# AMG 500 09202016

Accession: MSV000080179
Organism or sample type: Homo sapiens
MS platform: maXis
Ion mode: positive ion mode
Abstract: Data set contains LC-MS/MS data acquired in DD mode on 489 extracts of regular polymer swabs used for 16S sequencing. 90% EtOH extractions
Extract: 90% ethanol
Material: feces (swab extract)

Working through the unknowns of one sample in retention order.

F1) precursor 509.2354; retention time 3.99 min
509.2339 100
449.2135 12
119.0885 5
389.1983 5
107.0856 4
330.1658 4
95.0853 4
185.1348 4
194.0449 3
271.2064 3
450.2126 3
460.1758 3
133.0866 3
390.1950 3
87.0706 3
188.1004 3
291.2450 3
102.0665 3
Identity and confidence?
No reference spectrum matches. No formula scored well. Losses from the precursor: C2H4O2 to 449.2135. Fragments with one fitting formula: 107.0856 C8H11+, 102.0665 C3H8N3O+, 95.0853 C7H11+.

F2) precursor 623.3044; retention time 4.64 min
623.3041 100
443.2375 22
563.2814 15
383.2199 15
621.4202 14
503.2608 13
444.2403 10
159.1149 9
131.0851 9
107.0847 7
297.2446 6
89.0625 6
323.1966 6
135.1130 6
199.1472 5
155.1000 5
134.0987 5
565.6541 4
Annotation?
Ion formula probably C30H48NaO12+.

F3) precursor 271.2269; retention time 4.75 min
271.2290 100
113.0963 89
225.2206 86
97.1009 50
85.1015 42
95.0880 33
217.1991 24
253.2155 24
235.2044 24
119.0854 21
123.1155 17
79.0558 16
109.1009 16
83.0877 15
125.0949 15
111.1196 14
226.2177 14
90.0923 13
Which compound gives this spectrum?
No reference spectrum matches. No formula scored well. Losses from the precursor: H2O to 253.2155, 2 H2O to 235.2044, CH2O2 to 225.2206. Fragments with one fitting formula: 113.0963 C7H13O+, 109.1009 C8H13+, 97.1009 C7H13+, 85.1015 C6H13+.

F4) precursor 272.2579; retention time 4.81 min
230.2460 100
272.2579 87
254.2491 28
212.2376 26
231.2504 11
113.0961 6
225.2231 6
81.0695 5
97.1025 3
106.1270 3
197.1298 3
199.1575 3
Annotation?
The ion is C16H34NO2+. A better scan would help confirm this.

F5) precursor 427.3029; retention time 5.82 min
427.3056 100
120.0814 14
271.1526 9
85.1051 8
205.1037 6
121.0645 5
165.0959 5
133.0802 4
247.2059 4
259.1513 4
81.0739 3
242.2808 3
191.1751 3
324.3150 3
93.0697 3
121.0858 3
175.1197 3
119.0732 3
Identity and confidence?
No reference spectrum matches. No formula scored well. Fragments with one fitting formula: 121.0645 C8H9O+, 93.0697 C7H9+.

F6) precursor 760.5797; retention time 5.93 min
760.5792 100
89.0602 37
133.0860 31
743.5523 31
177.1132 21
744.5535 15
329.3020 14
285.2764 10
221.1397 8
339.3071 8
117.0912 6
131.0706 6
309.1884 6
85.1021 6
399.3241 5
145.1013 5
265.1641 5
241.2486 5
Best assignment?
[M+NH4]+ of C38H78O13; a weak lead is CCCCCCCCCCCCCCOCCOCCOCCOCCOCCOCCOCCOCCOCCOCCOCCOCCO or something close to it. Class: Organooxygen compounds. Confidence 0.50.
Chance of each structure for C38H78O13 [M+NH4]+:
- CCCCCCCCCCCCCCOCCOCCOCCOCCOCCOCCOCCOCCOCCOCCOCCOCCO 0.33
- something else 0.67
Peak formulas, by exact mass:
- 85.1021 = C6H13+
- 89.0602 = C4H9O2+
- 117.0912 = C6H13O2+
- 131.0706 = C6H11O3+
- 133.0860 = C6H13O3+
- 145.1013 = C11H13+
- 265.1641 = C12H25O6+
- 399.3241 = C27H43O2+
- 743.5523 = C38H79O13+ (loss of NH3)
- 760.5792 = precursor

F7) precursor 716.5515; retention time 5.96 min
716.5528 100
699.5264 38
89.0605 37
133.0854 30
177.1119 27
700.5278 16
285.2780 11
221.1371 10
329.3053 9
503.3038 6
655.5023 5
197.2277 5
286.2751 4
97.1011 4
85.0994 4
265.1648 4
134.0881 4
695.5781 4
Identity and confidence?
[M+NH4]+ of C36H74O12; a weak lead is CCCCCCCCCCCCCCOCCOCCOCCOCCOCCOCCOCCOCCOCCOCCOCCO or something close to it. Class: Organooxygen compounds. Confidence 0.51.
Chance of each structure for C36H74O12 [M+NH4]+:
- CCCCCCCCCCCCCCOCCOCCOCCOCCOCCOCCOCCOCCOCCOCCOCCO 0.39
- something else 0.61
Peak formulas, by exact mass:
- 89.0605 = C4H9O2+
- 97.1011 = C7H13+
- 133.0854 = C6H13O3+
- 177.1119 = C8H17O4+
- 265.1648 = C12H25O6+
- 285.2780 = C18H37O2+
- 329.3053 = C20H41O3+
- 699.5264 = C36H75O12+ (loss of NH3)
- 716.5528 = precursor

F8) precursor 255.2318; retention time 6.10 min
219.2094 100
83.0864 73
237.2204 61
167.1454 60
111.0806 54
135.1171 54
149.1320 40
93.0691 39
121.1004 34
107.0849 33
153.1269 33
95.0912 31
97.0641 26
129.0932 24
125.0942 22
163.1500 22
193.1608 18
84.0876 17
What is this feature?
The ion is C16H31O2+.

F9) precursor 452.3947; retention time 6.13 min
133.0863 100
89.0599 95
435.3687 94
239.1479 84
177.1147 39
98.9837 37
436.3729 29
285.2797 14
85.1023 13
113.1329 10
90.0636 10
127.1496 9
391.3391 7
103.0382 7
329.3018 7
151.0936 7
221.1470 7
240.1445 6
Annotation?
[M+NH4]+ of C24H50O6; a weak lead is CCCCCCCCCCCCCCOCCOCCOCCOCCOCCO or something close to it. Confidence 0.51.
Chance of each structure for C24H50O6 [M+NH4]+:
- CCCCCCCCCCCCCCOCCOCCOCCOCCOCCO 0.40
- something else 0.60
Peak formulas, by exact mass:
- 103.0382 = C4H7O3+
- 113.1329 = C8H17+
- 239.1479 = C10H23O6+
- 240.1445 = C9H22NO6+
- 435.3687 = C24H51O6+ (loss of NH3)

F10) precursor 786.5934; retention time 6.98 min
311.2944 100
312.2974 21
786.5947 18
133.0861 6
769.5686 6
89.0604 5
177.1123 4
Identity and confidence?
[M+NH4]+ of C40H80O13; a weak lead is CCCCCCCCCCCCCCCCCC(=O)OCCOCCOCCOCCOCCOCCOCCOCCOCCOCCOCCO or something close to it. Class: Fatty Acyls. Confidence 0.52.
Chance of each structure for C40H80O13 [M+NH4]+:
- CCCCCCCCCCCCCCCCCC(=O)OCCOCCOCCOCCOCCOCCOCCOCCOCCOCCOCCO 0.39
- something else 0.61
Peak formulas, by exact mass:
- 89.0604 = C4H9O2+
- 133.0861 = C6H13O3+
- 177.1123 = C8H17O4+
- 311.2944 = C20H39O2+
- 769.5686 = C40H81O13+ (loss of NH3)
- 786.5947 = precursor

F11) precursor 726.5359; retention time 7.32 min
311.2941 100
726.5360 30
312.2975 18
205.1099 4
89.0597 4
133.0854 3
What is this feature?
Ion C37H76NO12+, likely [M+NH4]+ of C37H72O12; structure open. Confidence 0.84.
Chance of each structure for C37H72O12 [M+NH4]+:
- CCCCCCCCCCCCCCCCCC(=O)OCCOCCOCCOCCOCCOCCOCCOCCOCCC(=O)O 0.27
- CCCCCCCCCCCCCCCCCC(=O)OCCOCCOCCOCCOCCOCCOCCOCCOCC(=O)OC 0.20
- something else 0.53
Peak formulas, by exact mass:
- 311.2941 = C20H39O2+
- 726.5360 = precursor

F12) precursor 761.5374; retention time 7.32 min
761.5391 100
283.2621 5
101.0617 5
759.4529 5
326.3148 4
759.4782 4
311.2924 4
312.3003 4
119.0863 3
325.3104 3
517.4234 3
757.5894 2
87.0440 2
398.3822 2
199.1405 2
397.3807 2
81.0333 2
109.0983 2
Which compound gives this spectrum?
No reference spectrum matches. No formula scored well. Fragments with one fitting formula: 87.0440 C4H7O2+, 81.0333 C5H5O+.

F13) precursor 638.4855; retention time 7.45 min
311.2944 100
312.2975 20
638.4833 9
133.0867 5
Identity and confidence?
[M+NH4]+ of C33H64O10; a weak lead is CCCCCCCCCCCCCCCCCC(=O)OCCOCCOCCOCCOCCOCCOCCC(=O)O or something close to it. Confidence 0.67.
Chance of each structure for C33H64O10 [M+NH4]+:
- CCCCCCCCCCCCCCCCCC(=O)OCCOCCOCCOCCOCCOCCOCCC(=O)O 0.67
- CCCCCCCCCCCCCCCCCC(=O)OCCOCCOCCOCCOCCOCCOCC(=O)OC 0.07
- CCCCCCCCCCCCCCCCCC(=O)OCCOCC(OCCO)C1OCC(OCCO)C1OCCCO 0.03
- something else 0.23
Peak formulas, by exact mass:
- 133.0867 = C6H13O3+
- 311.2944 = C20H39O2+
- 638.4833 = precursor

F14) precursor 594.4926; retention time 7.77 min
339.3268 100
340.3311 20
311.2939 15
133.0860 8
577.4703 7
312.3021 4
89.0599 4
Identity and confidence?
Ion C32H68NO8+, likely [M+NH4]+ of C32H64O8; structure open. Much of the strong signal is not assigned to this ion.

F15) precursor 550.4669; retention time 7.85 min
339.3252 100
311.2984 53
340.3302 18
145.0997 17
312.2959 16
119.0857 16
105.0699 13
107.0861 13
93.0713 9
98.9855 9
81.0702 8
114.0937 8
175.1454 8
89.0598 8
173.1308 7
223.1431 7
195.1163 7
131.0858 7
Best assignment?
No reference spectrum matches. No formula scored well. Fragments with one fitting formula: 131.0858 C10H11+, 119.0857 C9H11+, 107.0861 C8H11+, 105.0699 C8H9+, 89.0598 C4H9O2+, 81.0702 C6H9+.

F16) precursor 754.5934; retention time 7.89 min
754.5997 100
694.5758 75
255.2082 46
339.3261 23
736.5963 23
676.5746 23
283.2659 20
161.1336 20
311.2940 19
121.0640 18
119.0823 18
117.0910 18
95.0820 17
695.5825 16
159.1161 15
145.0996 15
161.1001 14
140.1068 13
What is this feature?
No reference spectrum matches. No formula scored well. Fragments with one fitting formula: 140.1068 C8H14NO+, 117.0910 C6H13O2+.

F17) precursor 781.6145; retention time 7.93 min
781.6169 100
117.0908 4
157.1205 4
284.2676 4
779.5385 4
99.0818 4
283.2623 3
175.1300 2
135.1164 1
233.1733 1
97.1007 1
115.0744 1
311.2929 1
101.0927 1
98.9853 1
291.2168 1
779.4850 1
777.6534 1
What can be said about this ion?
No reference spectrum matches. No formula scored well. Fragments with one fitting formula: 135.1164 C10H15+, 117.0908 C6H13O2+, 97.1007 C7H13+.

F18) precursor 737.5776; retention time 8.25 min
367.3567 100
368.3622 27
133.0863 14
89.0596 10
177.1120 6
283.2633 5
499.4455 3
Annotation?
Ion C40H81O11+, likely [M+H]+ of C40H80O11; structure open. Confidence 0.82.
Chance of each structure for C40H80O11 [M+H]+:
- CCCCCCCCCCCCCCCCCCCCCC(=O)OCCOCCOCCOCCOCCOCCOCCOCCOCCO (in silico) 0.18
- something else 0.82
Peak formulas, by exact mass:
- 283.2633 = C18H35O2+
- 367.3567 = C24H47O2+

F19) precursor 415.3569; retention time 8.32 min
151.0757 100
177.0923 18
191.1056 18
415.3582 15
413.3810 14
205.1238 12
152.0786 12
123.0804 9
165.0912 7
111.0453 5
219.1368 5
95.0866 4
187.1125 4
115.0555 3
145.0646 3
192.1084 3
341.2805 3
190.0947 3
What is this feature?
Ion formula probably C28H47O2+. A better scan would help confirm this. Confidence 0.81.
Chance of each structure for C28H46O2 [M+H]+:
- CC(=CCCC1(C)CCc2cc(O)c(C)c(C)c2O1)CCCC(C)CCCC(C)C 0.13
- CC(C)=CCCC(C)CCCC(C)CCCC1(C)CCc2cc(O)c(C)c(C)c2O1 0.11
- CC(=CCCC(C)CCCC1(C)CCc2cc(O)c(C)c(C)c2O1)CCCC(C)C 0.08
- CC(=CCCC1(C)CCc2c(C)c(O)cc(C)c2O1)CCCC(C)CCCC(C)C 0.06
- CC(C)=CCCC(C)CCCC(C)CCCC1(C)CCc2c(C)c(O)cc(C)c2O1 0.04
- something else 0.58
Peak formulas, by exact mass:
- 123.0804 = C8H11O+
- 151.0757 = C9H11O2+
- 165.0912 = C10H13O2+
- 187.1125 = C13H15O+
- 191.1056 = C12H15O2+
- 415.3582 = precursor

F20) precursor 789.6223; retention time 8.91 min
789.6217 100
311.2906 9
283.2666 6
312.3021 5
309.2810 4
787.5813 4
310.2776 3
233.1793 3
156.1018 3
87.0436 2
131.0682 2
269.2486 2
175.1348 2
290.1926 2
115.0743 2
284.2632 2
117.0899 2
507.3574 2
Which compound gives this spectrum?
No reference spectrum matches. No formula scored well. Fragments with one fitting formula: 156.1018 C8H14NO2+, 87.0436 C4H7O2+.

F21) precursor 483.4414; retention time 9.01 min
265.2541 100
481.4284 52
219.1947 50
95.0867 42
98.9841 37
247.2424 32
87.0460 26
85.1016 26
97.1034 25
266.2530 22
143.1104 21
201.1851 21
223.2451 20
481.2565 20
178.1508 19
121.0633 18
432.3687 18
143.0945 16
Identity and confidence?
Ion C30H59O4+, likely [M+H]+ of C30H58O4; structure open. Much of the strong signal is not assigned to this ion.

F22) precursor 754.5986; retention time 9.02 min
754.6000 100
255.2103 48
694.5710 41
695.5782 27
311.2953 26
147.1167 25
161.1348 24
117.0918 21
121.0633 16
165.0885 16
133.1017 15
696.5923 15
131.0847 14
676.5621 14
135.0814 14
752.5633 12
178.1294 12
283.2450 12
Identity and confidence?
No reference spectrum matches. No formula scored well. Fragments with one fitting formula: 147.1167 C11H15+.

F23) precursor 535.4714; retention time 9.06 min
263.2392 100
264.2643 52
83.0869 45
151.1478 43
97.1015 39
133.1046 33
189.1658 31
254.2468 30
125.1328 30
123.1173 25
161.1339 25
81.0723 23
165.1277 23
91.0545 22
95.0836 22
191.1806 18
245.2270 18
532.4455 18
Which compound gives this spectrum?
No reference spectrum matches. No formula scored well. Fragments with one fitting formula: 165.1277 C11H17O+, 151.1478 C11H19+, 125.1328 C9H17+, 123.1173 C9H15+, 97.1015 C7H13+, 91.0545 C7H7+.

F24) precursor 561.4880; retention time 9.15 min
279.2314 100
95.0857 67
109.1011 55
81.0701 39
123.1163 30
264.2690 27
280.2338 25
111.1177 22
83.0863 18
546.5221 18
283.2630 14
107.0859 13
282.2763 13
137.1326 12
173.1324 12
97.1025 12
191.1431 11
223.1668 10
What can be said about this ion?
Ion formula probably C36H65O4+. Confidence 0.78.
Peak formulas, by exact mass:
- 81.0701 = C6H9+
- 83.0863 = C6H11+
- 95.0857 = C7H11+
- 107.0859 = C8H11+
- 109.1011 = C8H13+
- 111.1177 = C8H15+
- 123.1163 = C9H15+
- 137.1326 = C10H17+
- 173.1324 = C13H17+
- 191.1431 = C13H19O+
- 279.2314 = C18H31O2+
- 283.2630 = C18H35O2+

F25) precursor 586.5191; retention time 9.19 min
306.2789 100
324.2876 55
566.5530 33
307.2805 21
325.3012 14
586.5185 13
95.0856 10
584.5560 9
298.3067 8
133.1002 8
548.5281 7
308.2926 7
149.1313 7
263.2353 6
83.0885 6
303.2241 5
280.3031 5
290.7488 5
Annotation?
Probably Cer 36:2;O2, C36H69NO3, as [M+Na]+. Another ion of the same compound would help confirm this. Confidence 0.83.
Peak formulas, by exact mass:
- 95.0856 = C7H11+
- 133.1002 = C10H13+
- 263.2353 = C16H32NaO+
- 306.2789 = C20H36NO+
- 308.2926 = C18H39NNaO+
- 324.2876 = C18H39NNaO2+
- 586.5185 = precursor
